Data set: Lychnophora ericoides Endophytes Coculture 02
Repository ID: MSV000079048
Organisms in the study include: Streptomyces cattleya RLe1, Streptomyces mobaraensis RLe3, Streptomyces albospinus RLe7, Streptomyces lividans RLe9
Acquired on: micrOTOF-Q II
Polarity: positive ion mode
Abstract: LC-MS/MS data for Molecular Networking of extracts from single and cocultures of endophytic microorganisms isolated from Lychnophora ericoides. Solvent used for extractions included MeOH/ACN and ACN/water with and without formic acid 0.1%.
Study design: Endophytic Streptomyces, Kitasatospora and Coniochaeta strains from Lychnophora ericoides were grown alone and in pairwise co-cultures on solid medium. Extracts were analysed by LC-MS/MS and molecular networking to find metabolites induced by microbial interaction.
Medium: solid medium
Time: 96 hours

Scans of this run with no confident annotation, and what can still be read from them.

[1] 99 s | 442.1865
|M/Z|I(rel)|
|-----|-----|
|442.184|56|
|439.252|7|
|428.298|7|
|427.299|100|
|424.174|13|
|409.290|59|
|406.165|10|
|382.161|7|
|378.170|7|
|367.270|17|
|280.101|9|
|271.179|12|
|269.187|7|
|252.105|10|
Neutral losses: H2O to 424.174, 2 H2O to 406.165.

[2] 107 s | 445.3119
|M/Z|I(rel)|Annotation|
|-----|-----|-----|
|445.316|13|precursor|
|443.300|23||
|443.190|8||
|442.189|18||
|428.308|23||
|427.304|100|C20H39N6O4+|
|424.175|8||
|410.297|17||
|409.293|59|C20H37N6O3+|
|406.168|8||
|368.268|6|C18H34N5O3+|
|367.274|21|C19H35N4O3+|
|271.176|6|C12H23N4O3+|
|237.176|8||
Tentative composition C20H41N6O5+. Another ion of the same compound would help confirm this.

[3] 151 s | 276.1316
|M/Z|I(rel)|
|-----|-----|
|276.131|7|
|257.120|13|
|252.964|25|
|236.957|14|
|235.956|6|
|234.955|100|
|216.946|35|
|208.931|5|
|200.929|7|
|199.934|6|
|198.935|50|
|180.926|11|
Reads as inorganic or metal-containing ion.

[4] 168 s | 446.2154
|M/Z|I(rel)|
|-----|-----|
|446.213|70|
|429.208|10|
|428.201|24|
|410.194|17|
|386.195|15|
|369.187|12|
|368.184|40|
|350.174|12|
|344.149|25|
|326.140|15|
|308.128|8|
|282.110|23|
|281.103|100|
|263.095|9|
Neutral losses: 2 H2O to 410.194, C2H4O2 to 386.195. Tentative formulas, best first: C22H33NNaO7+ 0.74. The first would be C22H33NO7 as [M+Na]+. Assuming C22H33NNaO7+: assigned ions: 428.201 C22H31NNaO6+, 326.140 C19H20NO4+, 308.128 C19H18NO3+, 281.103 C14H17O6+.

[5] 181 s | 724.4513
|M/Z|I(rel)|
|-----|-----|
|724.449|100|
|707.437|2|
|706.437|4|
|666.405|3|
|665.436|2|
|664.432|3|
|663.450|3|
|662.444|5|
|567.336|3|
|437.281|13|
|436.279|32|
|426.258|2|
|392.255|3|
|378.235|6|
Neutral losses: H2O to 706.437. Tentative formulas, best first: C41H62N3O8+ 0.12.

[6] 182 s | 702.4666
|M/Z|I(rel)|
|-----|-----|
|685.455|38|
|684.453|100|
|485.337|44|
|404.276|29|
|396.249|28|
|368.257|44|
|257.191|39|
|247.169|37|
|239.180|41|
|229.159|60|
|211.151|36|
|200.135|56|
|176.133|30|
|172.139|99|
Neutral losses: H2O to 684.453.

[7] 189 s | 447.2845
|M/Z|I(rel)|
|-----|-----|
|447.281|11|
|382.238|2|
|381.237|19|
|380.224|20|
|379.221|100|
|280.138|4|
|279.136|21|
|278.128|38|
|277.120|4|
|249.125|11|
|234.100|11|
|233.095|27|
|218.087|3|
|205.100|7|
Neutral losses: C5H8 to 379.221. Tentative formulas, best first: C25H39N2O5+ 0.33.

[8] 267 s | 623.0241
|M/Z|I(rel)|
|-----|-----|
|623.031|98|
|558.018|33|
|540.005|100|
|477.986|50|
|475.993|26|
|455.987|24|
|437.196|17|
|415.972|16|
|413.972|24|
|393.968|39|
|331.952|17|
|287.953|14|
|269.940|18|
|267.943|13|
Reads as inorganic or metal-containing ion.

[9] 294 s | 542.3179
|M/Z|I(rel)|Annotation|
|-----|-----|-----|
|542.319|22|precursor|
|539.297|2||
|485.252|4||
|484.251|24||
|483.246|100|C23H41NaO7P+|
|439.223|5|C21H37NaO6P+|
|359.259|2||
|337.274|10||
|184.084|3||
|146.989|5||
Ion C26H50NNaO7P+, likely [M+Na]+ of C26H50NO7P; structure open.

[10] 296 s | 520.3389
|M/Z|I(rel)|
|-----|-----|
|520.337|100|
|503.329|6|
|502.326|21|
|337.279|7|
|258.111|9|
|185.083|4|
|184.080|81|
Composition C26H51NO7P+; not identified further. Another ion of the same compound would help confirm this.
